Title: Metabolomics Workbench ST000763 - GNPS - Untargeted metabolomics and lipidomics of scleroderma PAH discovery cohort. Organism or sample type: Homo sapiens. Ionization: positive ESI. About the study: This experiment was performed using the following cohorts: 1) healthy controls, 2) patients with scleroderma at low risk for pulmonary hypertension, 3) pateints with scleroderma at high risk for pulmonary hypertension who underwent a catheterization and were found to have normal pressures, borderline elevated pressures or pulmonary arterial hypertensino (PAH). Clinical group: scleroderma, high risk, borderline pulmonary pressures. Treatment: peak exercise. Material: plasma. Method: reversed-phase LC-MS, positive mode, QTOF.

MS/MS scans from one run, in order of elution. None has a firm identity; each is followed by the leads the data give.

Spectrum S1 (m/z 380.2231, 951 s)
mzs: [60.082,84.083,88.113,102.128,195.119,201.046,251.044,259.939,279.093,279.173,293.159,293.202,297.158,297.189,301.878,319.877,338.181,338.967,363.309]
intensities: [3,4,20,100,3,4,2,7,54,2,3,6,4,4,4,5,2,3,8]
Small ions: 102.128 C6H16N+, 88.113 C5H14N+. Formula candidates: C21H34NO3S+ (64% of fragment height). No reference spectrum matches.

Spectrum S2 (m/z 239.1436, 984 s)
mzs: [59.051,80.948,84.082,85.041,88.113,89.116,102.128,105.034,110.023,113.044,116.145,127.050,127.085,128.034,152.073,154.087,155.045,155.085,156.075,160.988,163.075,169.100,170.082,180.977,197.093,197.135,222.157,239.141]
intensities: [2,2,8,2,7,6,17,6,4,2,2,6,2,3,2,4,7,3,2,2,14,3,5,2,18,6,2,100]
Small ions: 102.128 C6H16N+, 88.113 C5H14N+. No confident formula. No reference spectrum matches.

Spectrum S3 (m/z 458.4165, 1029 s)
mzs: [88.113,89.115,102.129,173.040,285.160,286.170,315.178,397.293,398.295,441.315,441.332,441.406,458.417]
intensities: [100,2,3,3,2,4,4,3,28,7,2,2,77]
Small ions: 88.113 C5H14N+. Formula candidates: C27H56NO4+ (33% of fragment height). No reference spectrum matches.

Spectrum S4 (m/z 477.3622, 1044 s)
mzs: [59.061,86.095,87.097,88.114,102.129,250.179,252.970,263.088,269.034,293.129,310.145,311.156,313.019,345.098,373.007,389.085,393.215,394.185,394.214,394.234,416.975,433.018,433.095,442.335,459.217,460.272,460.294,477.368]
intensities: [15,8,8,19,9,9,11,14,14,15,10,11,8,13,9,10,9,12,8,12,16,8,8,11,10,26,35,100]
Small ions: 102.129 C6H16N+, 86.095 C5H12N+, 59.061 C2H7N2+. No confident formula. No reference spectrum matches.

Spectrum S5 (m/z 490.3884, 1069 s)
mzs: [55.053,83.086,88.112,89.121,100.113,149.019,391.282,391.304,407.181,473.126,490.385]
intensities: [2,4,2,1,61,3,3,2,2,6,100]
Ion C30H52NO4+, likely [M+H]+ of C30H51NO4; structure open. (p = 0.86).
Peak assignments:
  490.385: C30H52NO4+ (precursor)
  391.282: C24H39O4+ (C6H13N lost)
  100.113: C6H14N+
  83.086: C6H11+

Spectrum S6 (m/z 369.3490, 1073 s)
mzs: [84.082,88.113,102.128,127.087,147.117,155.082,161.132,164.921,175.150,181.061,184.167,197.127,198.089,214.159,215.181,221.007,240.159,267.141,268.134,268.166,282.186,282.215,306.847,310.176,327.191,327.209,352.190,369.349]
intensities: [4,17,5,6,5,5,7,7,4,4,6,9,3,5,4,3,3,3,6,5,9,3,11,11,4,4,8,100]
Small ions: 161.132 C12H17+, 147.117 C11H15+, 127.087 C6H11N2O+, 102.128 C6H16N+, 88.113 C5H14N+. No confident formula. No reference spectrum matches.

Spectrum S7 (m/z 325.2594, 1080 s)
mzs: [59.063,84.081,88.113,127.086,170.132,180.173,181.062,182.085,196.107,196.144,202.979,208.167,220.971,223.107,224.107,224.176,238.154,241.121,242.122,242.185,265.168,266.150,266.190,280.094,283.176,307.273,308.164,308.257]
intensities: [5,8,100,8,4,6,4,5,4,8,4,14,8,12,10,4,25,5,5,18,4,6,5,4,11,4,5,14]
Small ions: 88.113 C5H14N+, 84.081 C5H10N+. Formula candidates: C17H33N4O2+ (57% of fragment height). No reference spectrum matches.

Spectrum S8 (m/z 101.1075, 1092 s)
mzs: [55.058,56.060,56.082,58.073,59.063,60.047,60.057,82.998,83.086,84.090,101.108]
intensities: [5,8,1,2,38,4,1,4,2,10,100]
Ion formula probably C5H13N2+. May be an in-source fragment.
